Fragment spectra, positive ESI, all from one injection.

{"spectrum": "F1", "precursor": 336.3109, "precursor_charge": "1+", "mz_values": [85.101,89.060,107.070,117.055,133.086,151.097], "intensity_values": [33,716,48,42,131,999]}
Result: Likely Triethylene Glycol Monododecyl Ether, CCCCCCCCCCCCOCCOCCOCCO or a close isomer (C18H38O4, [M+NH4]+). tR 10.9 min.
Peak formulas, by exact mass: m/z 107.070 C4H11O3+; m/z 117.055 C5H9O3+; m/z 151.097 C6H15O4+ loss of C12H27N
Candidates for C18H38O4 [M+NH4]+, with the chance of each: Triethylene Glycol Monododecyl Ether, CCCCCCCCCCCCOCCOCCOCCO (71%); 2-[2-[2-(10-methylundecoxy)ethoxy]ethoxy]ethanol, CC(C)CCCCCCCCCOCCOCCOCCO (6%); 2-[2-[2-(3-methylundecoxy)ethoxy]ethoxy]ethanol, CCCCCCCCC(C)CCOCCOCCOCCO (5%); 2-[2-[2-(9-methylundecoxy)ethoxy]ethoxy]ethanol, CCC(C)CCCCCCCCOCCOCCOCCO (4%); 2-[2-[2-(5-methylundecoxy)ethoxy]ethoxy]ethanol, CCCCCCC(C)CCCCOCCOCCOCCO (3%); none of these (11%)

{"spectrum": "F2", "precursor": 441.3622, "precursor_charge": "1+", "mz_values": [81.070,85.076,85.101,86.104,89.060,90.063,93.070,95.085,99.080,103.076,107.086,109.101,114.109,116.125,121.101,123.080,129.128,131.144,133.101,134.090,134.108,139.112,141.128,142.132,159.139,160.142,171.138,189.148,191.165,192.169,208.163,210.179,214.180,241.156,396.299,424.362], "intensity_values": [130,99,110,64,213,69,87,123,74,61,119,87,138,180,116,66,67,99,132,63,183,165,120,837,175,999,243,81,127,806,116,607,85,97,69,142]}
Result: Small ions: 171.138 C10H19O2+, 139.112 C9H15O+, 133.101 C10H13+, 131.144 C8H19O+, 123.080 C8H11O+, 121.101 C9H13+, 109.101 C8H13+, 107.086 C8H11+, 103.076 C5H11O2+, 99.080 C6H11O+, 95.085 C7H11+, 93.070 C7H9+, 89.060 C4H9O2+, 85.101 C6H13+, 85.076 C4H9N2+, 81.070 C6H9+. Possible markers: 89.060 (polyethylene glycol unit). tR 10.9 min.

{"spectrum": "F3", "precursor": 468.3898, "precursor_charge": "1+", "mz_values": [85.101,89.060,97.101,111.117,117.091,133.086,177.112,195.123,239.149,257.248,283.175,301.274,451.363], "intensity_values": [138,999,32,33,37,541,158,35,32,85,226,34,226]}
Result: Likely formula C24H50O7 ([M+NH4]+, ion C24H54NO7+). tR 11.0 min.
Peak formulas, by exact mass: m/z 85.101 C6H13+; m/z 257.248 C16H33O2+; m/z 283.175 C12H27O7+ loss of C12H27N; m/z 451.363 C24H51O7+ loss of NH3
Candidates for C24H50O7 [M+NH4]+, with the chance of each: Hexaethylene glycol monododecyl ether, CCCCCCCCCCCCOCCOCCOCCOCCOCCOCCO (38%); CCCCCCCCCCC(C)OCCOCCOCCOCCOCCOCCO (in silico) (5%); none of these (57%)

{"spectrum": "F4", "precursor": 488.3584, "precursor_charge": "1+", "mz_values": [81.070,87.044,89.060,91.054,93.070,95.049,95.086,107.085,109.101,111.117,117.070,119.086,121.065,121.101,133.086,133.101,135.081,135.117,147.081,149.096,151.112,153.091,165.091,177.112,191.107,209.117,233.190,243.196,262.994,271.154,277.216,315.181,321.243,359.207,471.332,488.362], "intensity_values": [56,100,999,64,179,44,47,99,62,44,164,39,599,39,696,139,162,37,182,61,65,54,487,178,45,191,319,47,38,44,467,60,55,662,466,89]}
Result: [M+NH4]+ of C26H46O7; best candidate, uncertain: CC(C)(C)CC(C)(C)c1ccc(OCCOCCOCCOCCOCCOCCO)cc1. tR 11.0 min.
Peak formulas, by exact mass: m/z 81.070 C6H9+; m/z 87.044 C4H7O2+; m/z 91.054 C7H7+; m/z 93.070 C7H9+; m/z 95.049 C6H7O+; m/z 95.086 C7H11+; m/z 107.085 C8H11+; m/z 109.101 C8H13+; m/z 111.117 C8H15+; m/z 117.070 C9H9+; m/z 121.065 C8H9O+; m/z 133.101 C10H13+; m/z 135.081 C9H11O+; m/z 147.081 C10H11O+; m/z 149.096 C10H13O+; m/z 151.112 C10H15O+; m/z 153.091 C9H13O2+; m/z 165.091 C10H13O2+; m/z 191.107 C12H15O2+; m/z 209.117 C12H17O3+; m/z 233.190 C16H25O+; m/z 243.196 C14H27O3+; m/z 271.154 C14H23O5+; m/z 315.181 C16H27O6+ loss of C10H23NO; m/z 359.207 C18H31O7+ loss of C8H19N; m/z 471.332 C26H47O7+ loss of NH3; m/z 488.362 precursor
Candidates for C26H46O7 [M+NH4]+, with the chance of each: CC(C)(C)CC(C)(C)c1ccc(OCCOCCOCCOCCOCCOCCO)cc1 (52%); none of these (48%)

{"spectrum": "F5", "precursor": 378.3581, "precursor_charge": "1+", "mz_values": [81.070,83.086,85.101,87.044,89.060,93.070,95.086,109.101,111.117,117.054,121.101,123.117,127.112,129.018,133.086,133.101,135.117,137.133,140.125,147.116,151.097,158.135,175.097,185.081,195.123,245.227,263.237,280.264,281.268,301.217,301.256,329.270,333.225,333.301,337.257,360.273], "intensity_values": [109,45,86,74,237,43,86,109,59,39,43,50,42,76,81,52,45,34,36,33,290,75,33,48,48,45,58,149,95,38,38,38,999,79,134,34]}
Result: Best ion formula, uncertain: C21H48NO4+. tR 11.1 min.

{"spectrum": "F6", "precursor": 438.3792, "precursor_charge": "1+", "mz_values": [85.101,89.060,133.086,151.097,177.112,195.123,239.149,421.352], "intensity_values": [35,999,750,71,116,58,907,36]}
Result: Likely formula C23H48O6 ([M+NH4]+, ion C23H52NO6+). Likely class: Organooxygen compounds. tR 11.1 min.
Peak formulas, by exact mass: m/z 151.097 C6H15O4+; m/z 195.123 C8H19O5+; m/z 239.149 C10H23O6+ loss of C13H29N
Candidates for C23H48O6 [M+NH4]+, with the chance of each: 2-[2-[2-[2-(2-tridecoxyethoxy)ethoxy]ethoxy]ethoxy]ethanol, CCCCCCCCCCCCCOCCOCCOCCOCCOCCO (20%); CCCCCCCCCCCC(C)OCCOCCOCCOCCOCCO (in silico) (11%); none of these (69%)

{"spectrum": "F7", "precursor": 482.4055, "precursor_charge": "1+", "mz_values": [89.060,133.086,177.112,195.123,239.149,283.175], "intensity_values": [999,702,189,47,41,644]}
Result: Likely formula C25H52O7 ([M+NH4]+, ion C25H56NO7+). tR 11.1 min.
Peak formulas, by exact mass: m/z 195.123 C8H19O5+; m/z 239.149 C10H23O6+; m/z 283.175 C12H27O7+ loss of C13H29N
Candidates for C25H52O7 [M+NH4]+, with the chance of each: CCCCCCCCCCCCCOCCOCCOCCOCCOCCOCCO (27%); CCCCCCCCCCCC(C)OCCOCCOCCOCCOCCOCCO (in silico) (8%); none of these (65%)

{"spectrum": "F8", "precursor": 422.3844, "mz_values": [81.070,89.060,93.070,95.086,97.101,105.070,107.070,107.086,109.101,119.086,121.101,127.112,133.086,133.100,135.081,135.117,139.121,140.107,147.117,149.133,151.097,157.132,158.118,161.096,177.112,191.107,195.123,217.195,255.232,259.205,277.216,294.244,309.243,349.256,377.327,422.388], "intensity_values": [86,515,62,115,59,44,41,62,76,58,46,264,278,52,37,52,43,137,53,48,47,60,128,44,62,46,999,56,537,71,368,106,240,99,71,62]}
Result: Likely formula C23H48O5 ([M+NH4]+, ion C23H52NO5+). tR 11.1 min.
Peak formulas, by exact mass: m/z 81.070 C6H9+; m/z 93.070 C7H9+; m/z 95.086 C7H11+; m/z 97.101 C7H13+; m/z 105.070 C8H9+; m/z 107.070 C4H11O3+; m/z 107.086 C8H11+; m/z 109.101 C8H13+; m/z 119.086 C9H11+; m/z 121.101 C9H13+; m/z 127.112 C8H15O+; m/z 133.100 C10H13+; m/z 135.117 C10H15+; m/z 147.117 C11H15+; m/z 149.133 C11H17+; m/z 151.097 C6H15O4+; m/z 158.118 C8H16NO2+; m/z 195.123 C8H19O5+; m/z 217.195 C16H25+; m/z 377.327 C21H45O5+ loss of C2H7N; m/z 422.388 precursor
Candidates for C23H48O5 [M+NH4]+, with the chance of each: 2-[2-[2-(2-pentadecoxyethoxy)ethoxy]ethoxy]ethanol, CCCCCCCCCCCCCCCOCCOCCOCCOCCO (52%); CC(C)CCCC(C)CCCC(C)CCOCCOCCOCCOCCO (5%); none of these (43%)

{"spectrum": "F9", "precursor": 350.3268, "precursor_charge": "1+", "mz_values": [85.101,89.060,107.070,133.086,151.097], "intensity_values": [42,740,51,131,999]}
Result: [M+NH4]+ of C19H40O4; a weak lead is 2-[2-(2-tridecoxyethoxy)ethoxy]ethanol, CCCCCCCCCCCCCOCCOCCOCCO or something close to it. tR 11.2 min.
Peak formulas, by exact mass: m/z 85.101 C6H13+; m/z 107.070 C4H11O3+; m/z 151.097 C6H15O4+ loss of C13H29N
Candidates for C19H40O4 [M+NH4]+, with the chance of each: 2-[2-(2-tridecoxyethoxy)ethoxy]ethanol, CCCCCCCCCCCCCOCCOCCOCCO (50%); 2-[2-(2-tridecan-2-yloxyethoxy)ethoxy]ethanol, CCCCCCCCCCCC(C)OCCOCCOCCO (9%); none of these (41%)

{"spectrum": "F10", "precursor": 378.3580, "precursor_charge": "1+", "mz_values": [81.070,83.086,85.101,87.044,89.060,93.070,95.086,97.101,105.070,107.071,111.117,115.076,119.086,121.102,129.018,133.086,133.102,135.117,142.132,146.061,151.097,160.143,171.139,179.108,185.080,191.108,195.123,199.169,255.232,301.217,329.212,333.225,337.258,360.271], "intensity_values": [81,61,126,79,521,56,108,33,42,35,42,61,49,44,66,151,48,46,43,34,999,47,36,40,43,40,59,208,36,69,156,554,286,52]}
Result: [M+NH4]+ of C21H44O4; a weak lead is 2-[2-(2-pentadecoxyethoxy)ethoxy]ethanol, CCCCCCCCCCCCCCCOCCOCCOCCO or something close to it. tR 11.2 min.
Peak formulas, by exact mass: m/z 81.070 C6H9+; m/z 83.086 C6H11+; m/z 85.101 C6H13+; m/z 87.044 C4H7O2+; m/z 93.070 C7H9+; m/z 95.086 C7H11+; m/z 105.070 C8H9+; m/z 111.117 C8H15+; m/z 115.076 C6H11O2+; m/z 119.086 C9H11+; m/z 121.102 C9H13+; m/z 133.102 C10H13+; m/z 135.117 C10H15+; m/z 151.097 C6H15O4+; m/z 199.169 C12H23O2+ loss of C9H25NO2
Candidates for C21H44O4 [M+NH4]+, with the chance of each: 2-[2-(2-pentadecoxyethoxy)ethoxy]ethanol, CCCCCCCCCCCCCCCOCCOCCOCCO (51%); none of these (49%)

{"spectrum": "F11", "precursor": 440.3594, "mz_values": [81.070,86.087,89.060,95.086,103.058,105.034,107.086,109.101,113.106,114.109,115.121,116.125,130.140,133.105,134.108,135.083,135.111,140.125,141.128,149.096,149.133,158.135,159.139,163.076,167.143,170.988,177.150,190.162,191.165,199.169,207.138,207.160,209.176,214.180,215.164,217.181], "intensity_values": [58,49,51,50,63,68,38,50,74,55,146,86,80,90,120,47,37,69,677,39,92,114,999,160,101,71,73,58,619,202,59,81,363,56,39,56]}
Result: Small ions: 167.143 C11H19O+, 149.133 C11H17+, 109.101 C8H13+, 89.060 C4H9O2+, 81.070 C6H9+. tR 11.2 min.

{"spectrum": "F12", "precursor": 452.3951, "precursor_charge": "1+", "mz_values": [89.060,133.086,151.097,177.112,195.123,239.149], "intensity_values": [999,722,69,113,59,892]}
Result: Likely CCCCCCCCCCCCCCOCCOCCOCCOCCOCCO or a close isomer (C24H50O6, [M+NH4]+). tR 11.3 min.
Peak formulas, by exact mass: m/z 151.097 C6H15O4+; m/z 195.123 C8H19O5+; m/z 239.149 C10H23O6+
Candidates for C24H50O6 [M+NH4]+, with the chance of each: CCCCCCCCCCCCCCOCCOCCOCCOCCOCCO (75%); none of these (25%)

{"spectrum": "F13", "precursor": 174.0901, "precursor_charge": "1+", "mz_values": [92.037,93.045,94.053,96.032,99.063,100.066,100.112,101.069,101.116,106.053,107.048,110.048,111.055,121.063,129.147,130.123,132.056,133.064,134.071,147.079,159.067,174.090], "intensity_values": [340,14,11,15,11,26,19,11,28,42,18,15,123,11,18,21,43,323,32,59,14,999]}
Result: Neutral losses: HCN to 147.079. Small ions: 134.071 C7H8N3+, 132.056 C7H6N3+. tR 11.4 min.

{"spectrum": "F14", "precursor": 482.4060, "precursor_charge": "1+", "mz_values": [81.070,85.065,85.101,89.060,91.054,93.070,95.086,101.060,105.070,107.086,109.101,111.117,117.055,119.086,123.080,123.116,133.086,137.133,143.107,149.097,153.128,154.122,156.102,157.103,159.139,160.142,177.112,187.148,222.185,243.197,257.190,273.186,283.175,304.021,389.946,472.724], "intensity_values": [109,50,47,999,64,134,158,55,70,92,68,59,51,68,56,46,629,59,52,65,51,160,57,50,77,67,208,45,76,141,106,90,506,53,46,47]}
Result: Likely formula C25H52O7 ([M+NH4]+, ion C25H56NO7+). A better scan would help confirm this. tR 11.4 min.
Peak formulas, by exact mass: m/z 81.070 C6H9+; m/z 85.065 C5H9O+; m/z 85.101 C6H13+; m/z 91.054 C7H7+; m/z 93.070 C7H9+; m/z 95.086 C7H11+; m/z 101.060 C5H9O2+; m/z 105.070 C8H9+; m/z 107.086 C8H11+; m/z 109.101 C8H13+; m/z 111.117 C8H15+; m/z 117.055 C5H9O3+; m/z 119.086 C9H11+; m/z 123.080 C8H11O+; m/z 123.116 C9H15+; m/z 137.133 C10H17+; m/z 143.107 C8H15O2+; m/z 149.097 C10H13O+; m/z 153.128 C10H17O+; m/z 154.122 C9H16NO+; m/z 156.102 C8H14NO2+; m/z 159.139 C9H19O2+; m/z 187.148 C14H19+; m/z 222.185 C14H24NO+; m/z 243.197 C14H27O3+; m/z 257.190 C18H25O+; m/z 283.175 C12H27O7+ loss of C13H29N
Candidates for C25H52O7 [M+NH4]+, with the chance of each: CCCCCCCCCCCCCOCCOCCOCCOCCOCCOCCO (19%); CCCCCCCCCCCC(C)OCCOCCOCCOCCOCCOCCO (in silico) (5%); none of these (76%)

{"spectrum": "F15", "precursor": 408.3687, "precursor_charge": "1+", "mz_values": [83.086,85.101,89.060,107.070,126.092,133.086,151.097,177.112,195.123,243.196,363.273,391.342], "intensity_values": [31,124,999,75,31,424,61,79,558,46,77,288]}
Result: [M+NH4]+ of C22H46O5; a weak lead is 2-[2-[2-(2-tetradecoxyethoxy)ethoxy]ethoxy]ethanol, CCCCCCCCCCCCCCOCCOCCOCCOCCO or something close to it. tR 11.5 min.
Peak formulas, by exact mass: m/z 85.101 C6H13+; m/z 107.070 C4H11O3+; m/z 151.097 C6H15O4+; m/z 195.123 C8H19O5+; m/z 391.342 C22H47O5+ loss of NH3
Candidates for C22H46O5 [M+NH4]+, with the chance of each: 2-[2-[2-(2-tetradecoxyethoxy)ethoxy]ethoxy]ethanol, CCCCCCCCCCCCCCOCCOCCOCCOCCO (68%); none of these (32%)

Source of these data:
Source given for the study: environmental samples
Instrument: Q Exactive
Preparation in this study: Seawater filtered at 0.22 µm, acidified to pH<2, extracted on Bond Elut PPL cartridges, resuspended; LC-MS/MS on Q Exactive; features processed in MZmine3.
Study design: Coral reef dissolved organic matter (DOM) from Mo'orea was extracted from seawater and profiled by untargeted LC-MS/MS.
Material: seawater DOM (PPL extract)
Method: Q Exactive LC-MS/MS, PPL extract
Setting: coral reef, Mo'orea
Study: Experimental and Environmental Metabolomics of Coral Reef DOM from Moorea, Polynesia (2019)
